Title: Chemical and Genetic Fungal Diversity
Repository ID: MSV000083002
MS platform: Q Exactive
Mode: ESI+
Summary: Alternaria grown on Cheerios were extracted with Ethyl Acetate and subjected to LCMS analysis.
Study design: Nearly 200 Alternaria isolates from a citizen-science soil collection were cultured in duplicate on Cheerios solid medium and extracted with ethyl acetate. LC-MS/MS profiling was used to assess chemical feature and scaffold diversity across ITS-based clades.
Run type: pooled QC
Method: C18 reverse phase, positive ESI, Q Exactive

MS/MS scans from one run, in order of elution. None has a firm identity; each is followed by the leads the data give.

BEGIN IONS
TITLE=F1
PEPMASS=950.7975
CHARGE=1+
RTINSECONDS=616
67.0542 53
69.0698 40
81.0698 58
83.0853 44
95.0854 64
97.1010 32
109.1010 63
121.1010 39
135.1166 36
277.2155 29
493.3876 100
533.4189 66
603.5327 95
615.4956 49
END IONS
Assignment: Tentative composition C57H108NO9+.
Assigned peaks: 67.0542: C5H7+; 69.0698: C5H9+; 81.0698: C6H9+; 83.0853: C6H11+; 95.0854: C7H11+; 97.1010: C7H13+; 109.1010: C8H13+; 121.1010: C9H13+; 135.1166: C10H15+; 277.2155: C18H29O2+; 493.3876: C30H53O5+; 533.4189: C33H57O5+; 603.5327: C39H71O4+

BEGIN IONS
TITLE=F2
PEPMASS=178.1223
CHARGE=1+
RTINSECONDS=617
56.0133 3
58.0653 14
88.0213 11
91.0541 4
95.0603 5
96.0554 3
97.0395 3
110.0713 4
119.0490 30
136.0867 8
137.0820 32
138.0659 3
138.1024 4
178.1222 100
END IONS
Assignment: Likely formula C11H16NO ([M]+, ion C11H16NO+).

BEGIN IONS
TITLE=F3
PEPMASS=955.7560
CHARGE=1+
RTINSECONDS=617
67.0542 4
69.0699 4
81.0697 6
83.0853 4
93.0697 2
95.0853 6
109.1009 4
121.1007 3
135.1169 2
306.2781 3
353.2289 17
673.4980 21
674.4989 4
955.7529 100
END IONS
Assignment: Tentative composition C57H104NaO9+.
Assigned peaks: 67.0542: C5H7+; 69.0699: C5H9+; 81.0697: C6H9+; 83.0853: C6H11+; 93.0697: C7H9+; 95.0853: C7H11+; 109.1009: C8H13+; 121.1007: C9H13+; 135.1169: C10H15+; 353.2289: C18H34NaO5+; 673.4980: C39H70NaO7+; 955.7529: C57H104NaO9+ precursor

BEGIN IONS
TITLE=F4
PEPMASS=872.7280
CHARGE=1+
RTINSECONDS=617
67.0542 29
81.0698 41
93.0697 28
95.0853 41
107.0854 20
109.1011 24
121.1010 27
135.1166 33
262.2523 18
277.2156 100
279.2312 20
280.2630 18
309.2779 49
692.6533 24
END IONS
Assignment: Tentative composition C54H98NO7+. This ion alone may not settle the call. Confidence 0.55.
Assigned peaks: 67.0542: C5H7+; 81.0698: C6H9+; 93.0697: C7H9+; 95.0853: C7H11+; 107.0854: C8H11+; 109.1011: C8H13+; 121.1010: C9H13+; 135.1166: C10H15+; 262.2523: C18H32N+; 277.2156: C18H29O2+; 279.2312: C18H31O2+; 280.2630: C18H34NO+; 309.2779: C20H37O2+; 692.6533: C44H86NO4+

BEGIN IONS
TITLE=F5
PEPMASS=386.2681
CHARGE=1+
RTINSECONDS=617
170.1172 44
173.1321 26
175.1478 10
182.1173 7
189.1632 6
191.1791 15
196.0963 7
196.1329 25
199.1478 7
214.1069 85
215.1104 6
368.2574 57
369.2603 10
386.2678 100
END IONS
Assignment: Likely formula C24H35NO3 ([M+H]+, ion C24H36NO3+). Confidence 0.92.
Assigned peaks: 170.1172: C9H16NO2+; 173.1321: C13H17+; 175.1478: C13H19+; 182.1173: C10H16NO2+; 189.1632: C14H21+; 191.1791: C14H23+; 196.0963: C10H14NO3+; 196.1329: C11H18NO2+; 199.1478: C15H19+; 368.2574: C24H34NO2+; 386.2678: C24H36NO3+ precursor

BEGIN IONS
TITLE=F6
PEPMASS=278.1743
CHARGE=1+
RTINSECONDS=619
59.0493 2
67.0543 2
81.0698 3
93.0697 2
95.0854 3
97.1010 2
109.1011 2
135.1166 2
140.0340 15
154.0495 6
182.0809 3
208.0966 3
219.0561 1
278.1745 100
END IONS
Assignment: Likely formula C16H23NO3 ([M+H]+, ion C16H24NO3+). Confidence 0.89.
Chance of each structure for C16H23NO3 [M+H]+: 0.33 Cordypyridone B, C=CC1(C)CC(C)CC(C)C1c1c(O)ccn(O)c1=O; 0.16 CC1CC(C)C2c3c(ccn(O)c3=O)OC(C)C2(C)C1; 0.12 C=CCC1CC(C)CC(C)C1c1c(O)ccn(O)c1=O; 0.10 Hypocrellutin A, CC1CC(C)C2c3c(ccn(O)c3=O)OC(C)(C1)C2C; 0.29 not listed
Assigned peaks: 59.0493: C3H7O+; 67.0543: C5H7+; 81.0698: C6H9+; 93.0697: C7H9+; 95.0854: C7H11+; 97.1010: C7H13+; 109.1011: C8H13+; 135.1166: C10H15+; 140.0340: C6H6NO3+; 154.0495: C7H8NO3+; 182.0809: C9H12NO3+; 208.0966: C11H14NO3+; 278.1745: C16H24NO3+ precursor

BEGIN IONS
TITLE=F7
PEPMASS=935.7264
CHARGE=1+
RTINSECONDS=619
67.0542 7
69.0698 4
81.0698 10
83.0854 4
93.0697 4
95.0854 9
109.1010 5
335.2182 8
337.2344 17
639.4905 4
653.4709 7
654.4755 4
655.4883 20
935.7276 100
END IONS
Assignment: Likely formula C57H100O8 ([M+Na]+, ion C57H100NaO8+). This scan alone may not settle the call. Confidence 0.85.
Assigned peaks: 67.0542: C5H7+; 69.0698: C5H9+; 81.0698: C6H9+; 83.0854: C6H11+; 93.0697: C7H9+; 95.0854: C7H11+; 109.1010: C8H13+; 335.2182: C18H32NaO4+; 337.2344: C18H34NaO4+; 655.4883: C39H68NaO6+; 935.7276: C57H100NaO8+ precursor

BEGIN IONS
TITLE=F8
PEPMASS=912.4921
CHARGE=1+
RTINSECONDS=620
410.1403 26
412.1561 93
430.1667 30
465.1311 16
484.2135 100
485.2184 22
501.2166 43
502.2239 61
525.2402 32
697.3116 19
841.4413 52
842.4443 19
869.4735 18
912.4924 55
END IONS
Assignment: No formula scored well. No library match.

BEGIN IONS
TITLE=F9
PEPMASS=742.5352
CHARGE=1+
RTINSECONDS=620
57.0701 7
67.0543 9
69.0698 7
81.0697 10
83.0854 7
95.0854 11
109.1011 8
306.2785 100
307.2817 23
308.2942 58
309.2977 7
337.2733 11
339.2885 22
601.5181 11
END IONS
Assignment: Tentatively LNAPE 18:1/N-18:2, CCCCCC=CCC=CCCCCCCCC(=O)NCCOP(=O)(O)OCC(O)COC(=O)CCCCCCCC=CCCCCCCCC or a related isomer (C41H76NO8P, [M+H]+). Class: Glycerophospholipids. Confidence 0.56.
Chance of each structure for C41H76NO8P [M+H]+: 0.56 LNAPE 18:1/N-18:2, CCCCCC=CCC=CCCCCCCCC(=O)NCCOP(=O)(O)OCC(O)COC(=O)CCCCCCCC=CCCCCCCCC; 0.44 not listed
Assigned peaks: 57.0701: C4H9+; 67.0543: C5H7+; 69.0698: C5H9+; 81.0697: C6H9+; 83.0854: C6H11+; 95.0854: C7H11+; 109.1011: C8H13+; 306.2785: C20H36NO+; 308.2942: C20H38NO+; 337.2733: C21H37O3+; 339.2885: C21H39O3+; 601.5181: C39H69O4+

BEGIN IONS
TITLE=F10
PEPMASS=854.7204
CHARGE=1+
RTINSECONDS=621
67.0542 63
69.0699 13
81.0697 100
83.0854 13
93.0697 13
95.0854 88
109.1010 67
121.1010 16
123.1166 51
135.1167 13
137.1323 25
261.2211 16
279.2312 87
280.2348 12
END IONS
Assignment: Likely formula C54H92O6 ([M+NH4]+, ion C54H96NO6+). This scan alone may not settle the call. Confidence 0.87.
Assigned peaks: 67.0542: C5H7+; 69.0699: C5H9+; 81.0697: C6H9+; 83.0854: C6H11+; 93.0697: C7H9+; 95.0854: C7H11+; 109.1010: C8H13+; 121.1010: C9H13+; 123.1166: C9H15+; 135.1167: C10H15+; 137.1323: C10H17+; 261.2211: C18H29O+; 279.2312: C18H31O2+

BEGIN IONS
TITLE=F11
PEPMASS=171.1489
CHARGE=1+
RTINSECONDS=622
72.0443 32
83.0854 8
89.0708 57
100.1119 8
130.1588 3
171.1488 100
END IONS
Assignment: [M+H]+ of C9H18N2O; best candidate, uncertain: 3-Cyclohexyl-1,1-dimethylurea, CN(C)C(=O)NC1CCCCC1. Confidence 0.52.
Chance of each structure for C9H18N2O [M+H]+: 0.52 3-Cyclohexyl-1,1-dimethylurea, CN(C)C(=O)NC1CCCCC1; 0.48 not listed
Assigned peaks: 72.0443: C3H6NO+; 83.0854: C6H11+; 89.0708: C3H9N2O+; 100.1119: C6H14N+; 171.1488: C9H19N2O+ precursor

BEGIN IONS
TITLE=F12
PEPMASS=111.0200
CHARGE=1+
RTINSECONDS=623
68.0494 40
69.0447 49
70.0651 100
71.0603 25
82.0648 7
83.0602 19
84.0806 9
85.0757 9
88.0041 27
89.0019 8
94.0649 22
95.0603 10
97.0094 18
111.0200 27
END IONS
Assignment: No formula scored well. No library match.

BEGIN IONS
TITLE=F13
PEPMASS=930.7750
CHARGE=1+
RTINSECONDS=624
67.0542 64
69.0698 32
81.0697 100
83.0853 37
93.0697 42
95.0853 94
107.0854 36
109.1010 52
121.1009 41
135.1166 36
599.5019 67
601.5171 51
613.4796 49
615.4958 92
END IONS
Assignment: Tentative composition C57H104NO8+.
Assigned peaks: 67.0542: C5H7+; 69.0698: C5H9+; 81.0697: C6H9+; 83.0853: C6H11+; 93.0697: C7H9+; 95.0853: C7H11+; 107.0854: C8H11+; 109.1010: C8H13+; 121.1009: C9H13+; 135.1166: C10H15+; 599.5019: C39H67O4+; 601.5171: C39H69O4+; 613.4796: C39H65O5+; 615.4958: C39H67O5+

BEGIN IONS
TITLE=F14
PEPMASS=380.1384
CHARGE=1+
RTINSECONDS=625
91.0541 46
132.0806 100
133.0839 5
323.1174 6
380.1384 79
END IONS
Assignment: [M+H]+ of C24H17N3O2, probably Benzomalvin B, CN1C(=O)c2ccccc2-n2c(nc3ccccc3c2=O)C1=Cc1ccccc1. Confidence 0.73.
Chance of each structure for C24H17N3O2 [M+H]+: 0.73 Benzomalvin B, CN1C(=O)c2ccccc2-n2c(nc3ccccc3c2=O)C1=Cc1ccccc1; 0.27 not listed
Assigned peaks: 91.0541: C7H7+ benzyl/tropylium; 132.0806: C9H10N+; 323.1174: C22H15N2O+; 380.1384: C24H18N3O2+ precursor

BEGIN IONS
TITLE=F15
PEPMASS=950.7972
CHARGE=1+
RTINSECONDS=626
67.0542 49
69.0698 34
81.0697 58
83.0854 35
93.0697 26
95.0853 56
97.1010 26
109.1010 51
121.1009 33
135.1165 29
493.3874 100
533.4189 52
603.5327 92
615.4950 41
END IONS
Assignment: Tentative composition C57H108NO9+.
Assigned peaks: 67.0542: C5H7+; 69.0698: C5H9+; 81.0697: C6H9+; 83.0854: C6H11+; 93.0697: C7H9+; 95.0853: C7H11+; 97.1010: C7H13+; 109.1010: C8H13+; 121.1009: C9H13+; 135.1165: C10H15+; 493.3874: C30H53O5+; 533.4189: C33H57O5+; 603.5327: C39H71O4+

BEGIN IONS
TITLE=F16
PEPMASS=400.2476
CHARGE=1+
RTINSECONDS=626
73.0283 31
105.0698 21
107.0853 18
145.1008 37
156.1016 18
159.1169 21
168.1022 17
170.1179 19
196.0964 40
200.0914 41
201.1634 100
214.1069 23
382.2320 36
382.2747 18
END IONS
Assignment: Likely formula C24H33NO4 ([M+H]+, ion C24H34NO4+). Confidence 0.87.
Chance of each structure for C24H33NO4 [M+H]+: 0.30 CC=CC=CC1C=CC2CC(C)CCC2C1(C)C(=O)C1C(=O)NC(C(C)O)C1=O; 0.20 CC=CC=CC1C=CC2CC(C)CCC2C1(C)C(O)=C1C(=O)C(CO)N(C)C1=O; 0.50 not listed
Assigned peaks: 73.0283: C3H5O2+; 105.0698: C8H9+; 107.0853: C8H11+; 145.1008: C11H13+; 156.1016: C8H14NO2+; 159.1169: C12H15+; 168.1022: C9H14NO2+; 170.1179: C9H16NO2+; 196.0964: C10H14NO3+; 200.0914: C9H14NO4+; 201.1634: C15H21+; 214.1069: C10H16NO4+

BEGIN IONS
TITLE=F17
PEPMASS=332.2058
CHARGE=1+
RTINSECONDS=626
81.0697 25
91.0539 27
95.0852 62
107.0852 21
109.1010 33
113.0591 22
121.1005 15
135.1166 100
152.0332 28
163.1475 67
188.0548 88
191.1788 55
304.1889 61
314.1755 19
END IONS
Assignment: Tentative composition C16H30NO6+. This scan alone may not settle the call. Confidence 0.79.
Assigned peaks: 81.0697: C6H9+; 91.0539: C7H7+; 95.0852: C7H11+; 107.0852: C8H11+; 109.1010: C8H13+; 113.0591: C6H9O2+; 121.1005: C9H13+; 135.1166: C10H15+; 152.0332: C7H6NO3+; 163.1475: C12H19+; 188.0548: C7H10NO5+; 191.1788: C14H23+

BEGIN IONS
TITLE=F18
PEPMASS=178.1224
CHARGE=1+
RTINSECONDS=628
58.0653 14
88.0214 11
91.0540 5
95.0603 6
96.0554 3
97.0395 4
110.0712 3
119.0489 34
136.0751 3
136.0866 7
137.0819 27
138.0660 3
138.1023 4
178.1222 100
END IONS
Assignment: Likely formula C11H16NO ([M]+, ion C11H16NO+).

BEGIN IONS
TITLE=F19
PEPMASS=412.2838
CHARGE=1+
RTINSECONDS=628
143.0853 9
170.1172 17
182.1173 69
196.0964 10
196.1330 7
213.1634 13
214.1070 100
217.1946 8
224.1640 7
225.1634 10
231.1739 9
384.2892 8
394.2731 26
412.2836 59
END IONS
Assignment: Composition C26H38NO3+; not identified further. Confidence 0.99.
Assigned peaks: 143.0853: C11H11+; 170.1172: C9H16NO2+; 182.1173: C10H16NO2+; 196.0964: C10H14NO3+; 196.1330: C11H18NO2+; 213.1634: C16H21+; 217.1946: C16H25+; 224.1640: C13H22NO2+; 225.1634: C17H21+; 231.1739: C16H23O+; 384.2892: C25H38NO2+; 394.2731: C26H36NO2+; 412.2836: C26H38NO3+ precursor

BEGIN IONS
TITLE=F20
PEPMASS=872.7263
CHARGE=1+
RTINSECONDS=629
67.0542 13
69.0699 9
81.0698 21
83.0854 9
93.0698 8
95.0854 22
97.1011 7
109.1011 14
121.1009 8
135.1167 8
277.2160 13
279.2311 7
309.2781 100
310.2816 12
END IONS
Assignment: Fragments with one fitting formula: 135.1167 C10H15+, 121.1009 C9H13+, 109.1011 C8H13+, 97.1011 C7H13+, 95.0854 C7H11+, 93.0698 C7H9+, 83.0854 C6H11+, 81.0698 C6H9+, 69.0699 C5H9+, 67.0542 C5H7+. No formula scored well. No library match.

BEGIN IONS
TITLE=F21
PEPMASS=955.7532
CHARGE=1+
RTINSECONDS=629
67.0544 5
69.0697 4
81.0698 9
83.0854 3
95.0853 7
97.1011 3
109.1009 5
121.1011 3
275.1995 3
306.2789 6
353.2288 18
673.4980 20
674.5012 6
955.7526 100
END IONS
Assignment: Tentative composition C57H104NaO9+.
Assigned peaks: 67.0544: C5H7+; 69.0697: C5H9+; 81.0698: C6H9+; 83.0854: C6H11+; 95.0853: C7H11+; 97.1011: C7H13+; 109.1009: C8H13+; 121.1011: C9H13+; 275.1995: C18H27O2+; 353.2288: C18H34NaO5+; 673.4980: C39H70NaO7+; 955.7526: C57H104NaO9+ precursor

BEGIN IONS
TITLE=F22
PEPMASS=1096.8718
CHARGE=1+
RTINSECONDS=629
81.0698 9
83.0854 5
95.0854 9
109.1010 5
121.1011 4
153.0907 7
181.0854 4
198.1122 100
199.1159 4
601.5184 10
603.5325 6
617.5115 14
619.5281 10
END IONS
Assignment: Fragments with one fitting formula: 109.1010 C8H13+, 95.0854 C7H11+, 83.0854 C6H11+, 81.0698 C6H9+. No formula scored well. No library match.

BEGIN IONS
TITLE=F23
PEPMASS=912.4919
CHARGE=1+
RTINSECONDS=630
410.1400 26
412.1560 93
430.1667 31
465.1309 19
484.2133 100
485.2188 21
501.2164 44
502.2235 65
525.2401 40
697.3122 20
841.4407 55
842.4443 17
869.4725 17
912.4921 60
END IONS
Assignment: No formula scored well. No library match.

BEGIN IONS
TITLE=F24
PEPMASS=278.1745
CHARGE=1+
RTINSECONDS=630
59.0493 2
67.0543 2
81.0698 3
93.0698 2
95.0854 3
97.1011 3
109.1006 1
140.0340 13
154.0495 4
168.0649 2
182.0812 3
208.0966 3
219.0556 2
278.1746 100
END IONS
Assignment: Likely formula C16H23NO3 ([M+H]+, ion C16H24NO3+). Confidence 0.89.
Chance of each structure for C16H23NO3 [M+H]+: 0.33 Cordypyridone B, C=CC1(C)CC(C)CC(C)C1c1c(O)ccn(O)c1=O; 0.16 CC1CC(C)C2c3c(ccn(O)c3=O)OC(C)C2(C)C1; 0.12 C=CCC1CC(C)CC(C)C1c1c(O)ccn(O)c1=O; 0.10 Hypocrellutin A, CC1CC(C)C2c3c(ccn(O)c3=O)OC(C)(C1)C2C; 0.29 not listed
Assigned peaks: 59.0493: C3H7O+; 67.0543: C5H7+; 81.0698: C6H9+; 93.0698: C7H9+; 95.0854: C7H11+; 97.1011: C7H13+; 109.1006: C8H13+; 140.0340: C6H6NO3+; 154.0495: C7H8NO3+; 168.0649: C8H10NO3+; 182.0812: C9H12NO3+; 208.0966: C11H14NO3+; 278.1746: C16H24NO3+ precursor

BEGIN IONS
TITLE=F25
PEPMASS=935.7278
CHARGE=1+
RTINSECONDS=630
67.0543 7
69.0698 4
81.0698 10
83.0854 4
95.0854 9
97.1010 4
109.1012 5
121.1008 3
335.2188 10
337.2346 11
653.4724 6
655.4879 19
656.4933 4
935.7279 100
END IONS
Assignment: Tentative composition C57H100NaO8+.
Assigned peaks: 67.0543: C5H7+; 69.0698: C5H9+; 81.0698: C6H9+; 83.0854: C6H11+; 95.0854: C7H11+; 97.1010: C7H13+; 109.1012: C8H13+; 121.1008: C9H13+; 335.2188: C18H32NaO4+; 337.2346: C18H34NaO4+; 653.4724: C39H66NaO6+; 655.4879: C39H68NaO6+; 935.7279: C57H100NaO8+ precursor

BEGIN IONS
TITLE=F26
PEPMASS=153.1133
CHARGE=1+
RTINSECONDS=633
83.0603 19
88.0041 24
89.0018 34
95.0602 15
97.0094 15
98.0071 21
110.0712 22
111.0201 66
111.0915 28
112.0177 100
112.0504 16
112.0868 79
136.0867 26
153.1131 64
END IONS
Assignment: Composition C7H13N4+; not identified further. This scan alone may not settle the call.

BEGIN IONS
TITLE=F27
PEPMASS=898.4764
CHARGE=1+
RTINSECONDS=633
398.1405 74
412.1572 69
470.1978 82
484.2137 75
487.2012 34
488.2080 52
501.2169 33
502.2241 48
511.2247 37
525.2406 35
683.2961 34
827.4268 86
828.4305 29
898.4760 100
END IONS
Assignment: No formula scored well. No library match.

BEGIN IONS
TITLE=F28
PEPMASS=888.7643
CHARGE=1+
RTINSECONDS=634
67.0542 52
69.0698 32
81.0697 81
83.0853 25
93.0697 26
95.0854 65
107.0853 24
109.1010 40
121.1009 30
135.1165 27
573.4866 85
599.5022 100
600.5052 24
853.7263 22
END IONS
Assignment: Tentative composition C55H102NO7+.
Assigned peaks: 67.0542: C5H7+; 69.0698: C5H9+; 81.0697: C6H9+; 83.0853: C6H11+; 93.0697: C7H9+; 95.0854: C7H11+; 107.0853: C8H11+; 109.1010: C8H13+; 121.1009: C9H13+; 135.1165: C10H15+; 573.4866: C37H65O4+; 599.5022: C39H67O4+; 853.7263: C55H97O6+

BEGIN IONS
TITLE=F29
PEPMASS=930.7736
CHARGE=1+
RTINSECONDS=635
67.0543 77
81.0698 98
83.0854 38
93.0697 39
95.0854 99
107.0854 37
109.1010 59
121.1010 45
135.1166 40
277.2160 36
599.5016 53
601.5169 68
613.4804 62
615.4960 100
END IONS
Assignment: Likely formula C57H100O8 ([M+NH4]+, ion C57H104NO8+). Confidence 0.88.
Assigned peaks: 67.0543: C5H7+; 81.0698: C6H9+; 83.0854: C6H11+; 93.0697: C7H9+; 95.0854: C7H11+; 107.0854: C8H11+; 109.1010: C8H13+; 121.1010: C9H13+; 135.1166: C10H15+; 277.2160: C18H29O2+; 599.5016: C39H67O4+; 601.5169: C39H69O4+; 613.4804: C39H65O5+; 615.4960: C39H67O5+
